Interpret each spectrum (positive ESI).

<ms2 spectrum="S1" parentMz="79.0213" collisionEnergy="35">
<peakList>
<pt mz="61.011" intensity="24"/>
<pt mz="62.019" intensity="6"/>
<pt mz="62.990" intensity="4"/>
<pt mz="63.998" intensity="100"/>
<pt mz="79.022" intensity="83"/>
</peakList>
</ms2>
[M+H]+ of C2H6OS: Dimethyl sulfoxide, C[S+](C)[O-]. (p = 0.90). It comes off at 11.4 min.
Chance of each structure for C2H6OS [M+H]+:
Dimethyl sulfoxide, C[S+](C)[O-], p=0.90
none of these, p=0.10
Peak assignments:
61.011 = C2H5S+ (H2O lost)
62.990 = CH3OS+ (CH4 lost)
79.022 = C2H7OS+ (precursor)

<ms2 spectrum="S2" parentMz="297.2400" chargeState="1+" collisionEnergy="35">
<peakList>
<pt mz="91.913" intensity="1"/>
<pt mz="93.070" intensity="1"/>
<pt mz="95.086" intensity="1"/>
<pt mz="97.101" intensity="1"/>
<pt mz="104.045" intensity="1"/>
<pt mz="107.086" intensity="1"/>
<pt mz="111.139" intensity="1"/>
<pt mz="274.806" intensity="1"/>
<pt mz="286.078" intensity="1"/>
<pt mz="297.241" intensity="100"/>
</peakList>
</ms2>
Composition C16H34NaO3+; not identified further. This ion alone may not settle the call. It comes off at 11.1 min.

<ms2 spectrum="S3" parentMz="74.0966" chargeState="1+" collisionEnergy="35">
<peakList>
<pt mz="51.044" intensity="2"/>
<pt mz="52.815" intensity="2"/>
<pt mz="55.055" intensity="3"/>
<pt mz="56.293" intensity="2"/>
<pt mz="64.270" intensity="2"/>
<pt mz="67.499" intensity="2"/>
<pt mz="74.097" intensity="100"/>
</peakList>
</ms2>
Best ion formula, uncertain: C4H12N+. This scan alone may not settle the call. It comes off at 11.4 min.

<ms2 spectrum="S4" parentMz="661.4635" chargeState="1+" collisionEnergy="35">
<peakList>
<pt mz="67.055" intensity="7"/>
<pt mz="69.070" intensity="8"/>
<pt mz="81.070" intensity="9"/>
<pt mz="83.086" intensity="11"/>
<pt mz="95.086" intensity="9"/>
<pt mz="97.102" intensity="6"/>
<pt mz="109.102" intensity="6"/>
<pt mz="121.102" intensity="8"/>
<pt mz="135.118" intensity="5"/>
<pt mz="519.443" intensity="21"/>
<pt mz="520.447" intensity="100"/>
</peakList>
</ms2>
Composition C35H67NO8P+; not identified further. The selected precursor is its M+1 isotope peak. It comes off at 11.2 min.

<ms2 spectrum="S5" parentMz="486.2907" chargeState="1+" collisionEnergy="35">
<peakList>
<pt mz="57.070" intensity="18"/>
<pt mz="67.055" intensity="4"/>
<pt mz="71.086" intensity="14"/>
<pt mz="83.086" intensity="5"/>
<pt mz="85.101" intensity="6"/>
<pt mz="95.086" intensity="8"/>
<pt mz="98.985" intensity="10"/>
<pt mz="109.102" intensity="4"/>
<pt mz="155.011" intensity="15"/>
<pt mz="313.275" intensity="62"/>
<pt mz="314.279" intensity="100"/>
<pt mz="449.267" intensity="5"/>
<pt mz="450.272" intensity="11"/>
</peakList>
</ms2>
Composition C22H46O9P+; not identified further. The selected precursor is its M+1 isotope peak. It comes off at 11.3 min.

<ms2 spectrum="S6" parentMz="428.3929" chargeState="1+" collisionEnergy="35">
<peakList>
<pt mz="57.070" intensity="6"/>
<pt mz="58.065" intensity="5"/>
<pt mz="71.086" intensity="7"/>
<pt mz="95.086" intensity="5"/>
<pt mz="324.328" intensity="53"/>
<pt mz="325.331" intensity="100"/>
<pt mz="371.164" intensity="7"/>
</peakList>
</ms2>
Composition C25H51N2O3+; not identified further. The selected precursor is its M+1 isotope peak. It comes off at 11.4 min.

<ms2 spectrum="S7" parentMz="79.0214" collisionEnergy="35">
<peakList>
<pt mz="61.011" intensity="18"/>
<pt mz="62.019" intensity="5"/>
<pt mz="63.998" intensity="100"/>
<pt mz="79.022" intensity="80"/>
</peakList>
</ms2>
[M+H]+ of C2H6OS: Dimethyl sulfoxide, C[S+](C)[O-]. (p = 0.90). It comes off at 11.4 min.
Chance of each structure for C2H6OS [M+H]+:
Dimethyl sulfoxide, C[S+](C)[O-], p=0.90
none of these, p=0.10
Peak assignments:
61.011 = C2H5S+ (H2O lost)
79.022 = C2H7OS+ (precursor)

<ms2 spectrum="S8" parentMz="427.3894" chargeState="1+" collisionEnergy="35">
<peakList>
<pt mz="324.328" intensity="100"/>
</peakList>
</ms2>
[M+H]+ of C25H50N2O3; a weak lead is carboxymethyl-dimethyl-[3-(octadecanoylamino)propyl]azanium, CCCCCCCCCCCCCCCCCC(=O)NCCC[N+](C)(C)CC(=O)[O-] or something close to it. (p = 0.54). It comes off at 11.3 min.
Chance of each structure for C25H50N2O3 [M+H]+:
carboxymethyl-dimethyl-[3-(octadecanoylamino)propyl]azanium, CCCCCCCCCCCCCCCCCC(=O)NCCC[N+](C)(C)CC(=O)[O-], p=0.54
CC(C)CCCCCCCCCCCCCCC(=O)NCCC[N+](C)(C)CC(=O)[O-], p=0.03
none of these, p=0.43
Peak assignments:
324.328 = C21H42NO+

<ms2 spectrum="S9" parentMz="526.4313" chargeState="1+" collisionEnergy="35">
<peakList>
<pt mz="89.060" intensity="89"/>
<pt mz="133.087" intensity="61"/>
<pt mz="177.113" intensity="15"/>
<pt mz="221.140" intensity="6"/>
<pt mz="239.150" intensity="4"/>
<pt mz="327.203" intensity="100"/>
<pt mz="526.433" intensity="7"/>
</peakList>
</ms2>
Ion C27H60NO8+, likely [M+NH4]+ of C27H56O8; structure open. (p = 0.89). It comes off at 11.4 min.
Peak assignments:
239.150 = C10H23O6+
327.203 = C14H31O8+
526.433 = C27H60NO8+ (precursor)

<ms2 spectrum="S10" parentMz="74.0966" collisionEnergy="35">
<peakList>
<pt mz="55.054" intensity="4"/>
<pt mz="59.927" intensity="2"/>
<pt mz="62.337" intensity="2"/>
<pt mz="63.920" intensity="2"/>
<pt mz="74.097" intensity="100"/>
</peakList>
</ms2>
Best ion formula, uncertain: C4H12N+. It comes off at 11.2 min.

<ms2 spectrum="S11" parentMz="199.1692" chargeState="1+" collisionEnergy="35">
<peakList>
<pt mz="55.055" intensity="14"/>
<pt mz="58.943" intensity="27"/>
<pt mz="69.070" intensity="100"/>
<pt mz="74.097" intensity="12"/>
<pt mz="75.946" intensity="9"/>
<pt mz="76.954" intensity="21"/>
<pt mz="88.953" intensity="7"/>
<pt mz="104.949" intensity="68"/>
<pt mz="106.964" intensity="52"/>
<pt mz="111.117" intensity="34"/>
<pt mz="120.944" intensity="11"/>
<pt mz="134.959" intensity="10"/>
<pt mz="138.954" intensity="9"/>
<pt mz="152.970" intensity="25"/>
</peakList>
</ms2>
Composition C12H23O2+; not identified further. Much of the strong signal is not assigned to this ion. It comes off at 11.5 min.

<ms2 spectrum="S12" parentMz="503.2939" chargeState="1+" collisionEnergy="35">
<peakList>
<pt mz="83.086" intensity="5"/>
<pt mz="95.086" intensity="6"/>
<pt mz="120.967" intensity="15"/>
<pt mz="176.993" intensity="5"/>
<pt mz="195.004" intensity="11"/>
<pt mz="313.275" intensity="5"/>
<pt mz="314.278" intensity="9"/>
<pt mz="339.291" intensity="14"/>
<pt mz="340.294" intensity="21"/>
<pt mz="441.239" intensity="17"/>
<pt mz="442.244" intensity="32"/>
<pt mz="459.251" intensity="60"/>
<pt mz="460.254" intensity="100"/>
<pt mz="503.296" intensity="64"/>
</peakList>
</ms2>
Composition C23H46NNaO7P+; not identified further. The selected precursor is its M+1 isotope peak. It comes off at 11.2 min.

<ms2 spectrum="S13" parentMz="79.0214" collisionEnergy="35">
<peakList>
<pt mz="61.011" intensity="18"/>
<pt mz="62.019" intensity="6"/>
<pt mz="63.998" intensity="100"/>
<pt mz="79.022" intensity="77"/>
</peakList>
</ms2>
[M+H]+ of C2H6OS: Dimethyl sulfoxide, C[S+](C)[O-]. (p = 0.90). It comes off at 11.2 min.
Chance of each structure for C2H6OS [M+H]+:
Dimethyl sulfoxide, C[S+](C)[O-], p=0.90
none of these, p=0.10
Peak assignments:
61.011 = C2H5S+ (H2O lost)
79.022 = C2H7OS+ (precursor)

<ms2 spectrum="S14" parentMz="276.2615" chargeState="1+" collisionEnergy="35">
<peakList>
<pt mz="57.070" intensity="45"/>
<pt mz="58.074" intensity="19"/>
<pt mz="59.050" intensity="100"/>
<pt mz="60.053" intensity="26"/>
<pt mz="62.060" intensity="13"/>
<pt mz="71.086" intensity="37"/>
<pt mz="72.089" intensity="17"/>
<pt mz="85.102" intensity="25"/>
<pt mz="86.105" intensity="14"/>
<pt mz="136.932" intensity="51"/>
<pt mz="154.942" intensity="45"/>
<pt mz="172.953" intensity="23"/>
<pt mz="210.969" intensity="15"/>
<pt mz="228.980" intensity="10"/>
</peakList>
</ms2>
Composition C16H35O3+; not identified further. The selected precursor is its M+1 isotope peak. It comes off at 11.2 min.

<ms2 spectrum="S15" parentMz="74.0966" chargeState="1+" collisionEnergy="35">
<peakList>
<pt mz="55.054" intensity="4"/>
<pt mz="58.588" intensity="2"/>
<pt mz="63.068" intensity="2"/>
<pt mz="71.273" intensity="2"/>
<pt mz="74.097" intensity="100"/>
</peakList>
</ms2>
Best ion formula, uncertain: C4H12N+. This scan alone may not settle the call. It comes off at 11.1 min.

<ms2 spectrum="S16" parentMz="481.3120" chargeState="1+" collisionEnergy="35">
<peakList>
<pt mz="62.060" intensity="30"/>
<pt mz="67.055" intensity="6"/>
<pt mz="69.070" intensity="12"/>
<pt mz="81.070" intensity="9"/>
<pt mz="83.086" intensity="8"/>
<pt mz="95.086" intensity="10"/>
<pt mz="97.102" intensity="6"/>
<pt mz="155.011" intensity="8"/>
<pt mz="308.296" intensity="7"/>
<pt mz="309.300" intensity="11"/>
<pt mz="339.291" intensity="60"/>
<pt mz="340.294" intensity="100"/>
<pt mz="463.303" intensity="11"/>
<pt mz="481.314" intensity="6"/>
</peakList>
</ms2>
Composition C23H47NO7P+; not identified further. The selected precursor is its M+1 isotope peak. It comes off at 11.2 min.

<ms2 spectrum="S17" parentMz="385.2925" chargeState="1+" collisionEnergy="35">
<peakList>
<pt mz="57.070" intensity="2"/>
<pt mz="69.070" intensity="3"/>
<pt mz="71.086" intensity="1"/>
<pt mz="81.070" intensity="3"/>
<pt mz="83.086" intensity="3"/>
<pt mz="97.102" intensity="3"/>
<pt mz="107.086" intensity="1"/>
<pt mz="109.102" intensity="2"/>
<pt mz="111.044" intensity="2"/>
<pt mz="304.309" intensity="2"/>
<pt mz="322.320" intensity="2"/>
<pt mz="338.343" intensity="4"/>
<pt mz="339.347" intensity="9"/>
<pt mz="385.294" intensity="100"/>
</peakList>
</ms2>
Composition C20H42NaO5+; not identified further. This ion alone may not settle the call. It comes off at 11.2 min.

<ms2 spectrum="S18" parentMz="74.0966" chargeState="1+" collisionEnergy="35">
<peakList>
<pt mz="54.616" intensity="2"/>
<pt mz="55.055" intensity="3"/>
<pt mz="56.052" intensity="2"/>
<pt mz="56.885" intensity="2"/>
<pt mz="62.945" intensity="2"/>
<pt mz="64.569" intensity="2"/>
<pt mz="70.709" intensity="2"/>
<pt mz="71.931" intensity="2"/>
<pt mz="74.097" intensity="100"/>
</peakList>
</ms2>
Best ion formula, uncertain: C4H12N+. It comes off at 11.3 min.

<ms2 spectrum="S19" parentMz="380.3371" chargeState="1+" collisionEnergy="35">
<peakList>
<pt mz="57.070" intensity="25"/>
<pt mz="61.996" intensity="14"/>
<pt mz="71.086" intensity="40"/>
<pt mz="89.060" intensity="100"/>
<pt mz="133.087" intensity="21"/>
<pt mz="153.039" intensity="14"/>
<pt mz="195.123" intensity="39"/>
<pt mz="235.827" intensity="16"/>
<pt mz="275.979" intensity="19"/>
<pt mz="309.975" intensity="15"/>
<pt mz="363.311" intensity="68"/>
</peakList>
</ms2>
[M+NH4]+ of C20H42O5; probably 3,6,9,12-Tetraoxatetracosan-1-ol, CCCCCCCCCCCCOCCOCCOCCOCCO or a near isomer. Class: Organooxygen compounds. (p = 0.75). It comes off at 11.2 min.
Chance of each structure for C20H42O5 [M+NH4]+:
3,6,9,12-Tetraoxatetracosan-1-ol, CCCCCCCCCCCCOCCOCCOCCOCCO, p=0.75
2-[2-[2-[2-(9-methylundecoxy)ethoxy]ethoxy]ethoxy]ethanol, CCC(C)CCCCCCCCOCCOCCOCCOCCO, p=0.03
2-[2-[2-[2-(10-methylundecoxy)ethoxy]ethoxy]ethoxy]ethanol, CC(C)CCCCCCCCCOCCOCCOCCOCCO, p=0.03
none of these, p=0.19
Peak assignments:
57.070 = C4H9+
71.086 = C5H11+
195.123 = C8H19O5+
363.311 = C20H43O5+ (NH3 lost)

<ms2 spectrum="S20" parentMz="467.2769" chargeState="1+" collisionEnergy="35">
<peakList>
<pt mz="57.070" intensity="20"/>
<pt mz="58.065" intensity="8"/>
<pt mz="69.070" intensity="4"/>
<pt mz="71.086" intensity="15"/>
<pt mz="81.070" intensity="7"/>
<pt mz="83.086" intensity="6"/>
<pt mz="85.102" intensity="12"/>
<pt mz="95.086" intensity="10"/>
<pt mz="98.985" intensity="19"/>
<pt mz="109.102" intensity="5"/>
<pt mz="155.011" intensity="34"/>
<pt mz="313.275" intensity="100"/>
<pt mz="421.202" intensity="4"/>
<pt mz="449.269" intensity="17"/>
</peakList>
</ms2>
Best ion formula, uncertain: C22H44O8P+. (p = 0.68). It comes off at 11.3 min.
Peak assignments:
57.070 = C4H9+
69.070 = C5H9+
71.086 = C5H11+
81.070 = C6H9+
83.086 = C6H11+
85.102 = C6H13+
95.086 = C7H11+
98.985 = H4O4P+
109.102 = C8H13+
155.011 = C3H8O5P+
313.275 = C19H37O3+
449.269 = C22H42O7P+ (H2O lost)

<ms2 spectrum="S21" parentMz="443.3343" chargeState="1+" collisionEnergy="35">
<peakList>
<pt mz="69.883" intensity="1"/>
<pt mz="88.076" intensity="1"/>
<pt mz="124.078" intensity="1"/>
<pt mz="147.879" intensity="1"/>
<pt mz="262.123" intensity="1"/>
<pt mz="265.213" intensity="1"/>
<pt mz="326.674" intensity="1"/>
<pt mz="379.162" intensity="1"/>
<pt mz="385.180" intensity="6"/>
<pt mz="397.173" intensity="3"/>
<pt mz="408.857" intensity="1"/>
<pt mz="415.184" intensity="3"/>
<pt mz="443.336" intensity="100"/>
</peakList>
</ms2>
Composition C23H48NaO6+; not identified further. This ion alone may not settle the call. It comes off at 11.4 min.

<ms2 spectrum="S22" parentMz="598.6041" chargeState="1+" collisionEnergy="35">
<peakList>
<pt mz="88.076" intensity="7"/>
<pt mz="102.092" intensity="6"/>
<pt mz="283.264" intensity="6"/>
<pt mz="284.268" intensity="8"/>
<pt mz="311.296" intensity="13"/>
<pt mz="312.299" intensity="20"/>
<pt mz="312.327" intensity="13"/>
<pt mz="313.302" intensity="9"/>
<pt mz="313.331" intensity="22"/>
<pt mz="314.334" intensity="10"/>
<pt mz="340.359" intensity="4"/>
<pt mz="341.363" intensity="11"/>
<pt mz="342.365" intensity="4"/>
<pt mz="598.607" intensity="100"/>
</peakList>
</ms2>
Best ion formula, uncertain: C38H78NO3+. The selected precursor is its M+2 isotope peak. It comes off at 11.4 min.

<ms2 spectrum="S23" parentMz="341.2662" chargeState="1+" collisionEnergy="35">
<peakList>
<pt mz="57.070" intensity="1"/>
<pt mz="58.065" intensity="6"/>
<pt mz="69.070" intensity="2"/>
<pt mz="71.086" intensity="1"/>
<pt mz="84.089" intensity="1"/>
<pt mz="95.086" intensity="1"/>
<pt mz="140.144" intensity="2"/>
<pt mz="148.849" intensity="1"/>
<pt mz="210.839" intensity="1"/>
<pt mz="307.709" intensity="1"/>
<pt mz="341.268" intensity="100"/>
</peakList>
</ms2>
Fragments with one fitting formula: 140.144 C9H18N+, 95.086 C7H11+, 71.086 C5H11+, 69.070 C5H9+, 58.065 C3H8N+, 57.070 C4H9+. It comes off at 11.2 min.

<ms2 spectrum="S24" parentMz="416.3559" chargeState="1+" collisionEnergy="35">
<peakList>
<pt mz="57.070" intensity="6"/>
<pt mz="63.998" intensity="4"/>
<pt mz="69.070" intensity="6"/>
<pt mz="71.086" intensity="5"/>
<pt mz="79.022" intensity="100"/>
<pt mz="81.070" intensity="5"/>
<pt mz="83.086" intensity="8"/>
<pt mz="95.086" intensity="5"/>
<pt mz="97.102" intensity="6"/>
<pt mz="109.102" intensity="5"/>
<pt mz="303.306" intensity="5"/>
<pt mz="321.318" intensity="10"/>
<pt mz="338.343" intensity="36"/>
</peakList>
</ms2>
Fragments with one fitting formula: 97.102 C7H13+, 83.086 C6H11+, 71.086 C5H11+, 69.070 C5H9+, 57.070 C4H9+. Tentative formulas, best first: C24H50NO2S+ (97% of fragment height). It comes off at 11.2 min.

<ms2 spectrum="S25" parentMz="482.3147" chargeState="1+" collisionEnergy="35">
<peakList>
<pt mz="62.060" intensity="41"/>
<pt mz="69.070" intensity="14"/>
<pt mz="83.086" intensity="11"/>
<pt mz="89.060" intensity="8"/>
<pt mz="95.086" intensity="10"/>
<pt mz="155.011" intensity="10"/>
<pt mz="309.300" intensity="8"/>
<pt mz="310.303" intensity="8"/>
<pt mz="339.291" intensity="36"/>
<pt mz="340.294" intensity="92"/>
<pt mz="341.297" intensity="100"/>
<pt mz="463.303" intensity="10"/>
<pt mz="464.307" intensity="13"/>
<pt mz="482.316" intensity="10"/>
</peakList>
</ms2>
Best ion formula, uncertain: C23H47NO7P+. The selected precursor is its M+2 isotope peak. (p = 0.53). It comes off at 11.2 min.

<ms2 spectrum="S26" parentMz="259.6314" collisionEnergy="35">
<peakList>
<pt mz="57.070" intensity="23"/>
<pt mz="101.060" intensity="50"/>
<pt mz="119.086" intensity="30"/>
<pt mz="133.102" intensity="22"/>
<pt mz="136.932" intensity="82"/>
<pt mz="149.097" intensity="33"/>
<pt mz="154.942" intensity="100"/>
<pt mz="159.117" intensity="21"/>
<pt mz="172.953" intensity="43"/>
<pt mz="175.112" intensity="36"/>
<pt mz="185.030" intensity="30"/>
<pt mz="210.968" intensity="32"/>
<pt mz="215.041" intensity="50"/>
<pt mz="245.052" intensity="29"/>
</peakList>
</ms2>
Likely multiply charged ion. This ion alone may not settle the call. (p = 0.90). It comes off at 11.2 min.

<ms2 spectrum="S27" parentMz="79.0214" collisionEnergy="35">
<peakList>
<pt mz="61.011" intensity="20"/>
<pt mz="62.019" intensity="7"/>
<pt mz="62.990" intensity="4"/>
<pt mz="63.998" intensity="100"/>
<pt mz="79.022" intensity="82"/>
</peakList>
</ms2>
[M+H]+ of C2H6OS: Dimethyl sulfoxide, C[S+](C)[O-]. (p = 0.90). It comes off at 11.3 min.
Chance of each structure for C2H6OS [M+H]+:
Dimethyl sulfoxide, C[S+](C)[O-], p=0.90
none of these, p=0.10
Peak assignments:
61.011 = C2H5S+ (H2O lost)
62.990 = CH3OS+ (CH4 lost)
79.022 = C2H7OS+ (precursor)

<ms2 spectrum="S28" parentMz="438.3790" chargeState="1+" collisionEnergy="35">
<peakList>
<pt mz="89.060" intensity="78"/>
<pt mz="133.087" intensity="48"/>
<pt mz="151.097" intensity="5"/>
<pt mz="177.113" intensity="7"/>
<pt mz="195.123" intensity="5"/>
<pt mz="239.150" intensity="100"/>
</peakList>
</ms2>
Ion C23H52NO6+, likely [M+NH4]+ of C23H48O6; structure open. (p = 0.88). It comes off at 11.4 min.
Chance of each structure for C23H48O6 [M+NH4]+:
2-[2-[2-[2-(2-tridecoxyethoxy)ethoxy]ethoxy]ethoxy]ethanol, CCCCCCCCCCCCCOCCOCCOCCOCCOCCO, p=0.20
CCCCCCCCCCCC(C)OCCOCCOCCOCCOCCO (in silico), p=0.11
none of these, p=0.69
Peak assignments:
151.097 = C6H15O4+
195.123 = C8H19O5+
239.150 = C10H23O6+

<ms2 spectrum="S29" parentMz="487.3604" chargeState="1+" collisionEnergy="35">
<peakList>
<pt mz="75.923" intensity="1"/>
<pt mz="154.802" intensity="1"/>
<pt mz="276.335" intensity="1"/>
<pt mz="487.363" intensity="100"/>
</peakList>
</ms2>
Composition C25H52NaO7+; not identified further. This ion alone may not settle the call. It comes off at 11.4 min.

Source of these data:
Sample origin: Vibrio cholerae
Instrument: Thermo Fusion Orbitrap
Run details: method: rp pos; strain: N16961 background; material: bacterial cells; genotype: wild type; sample source: Bacterial origin
Title: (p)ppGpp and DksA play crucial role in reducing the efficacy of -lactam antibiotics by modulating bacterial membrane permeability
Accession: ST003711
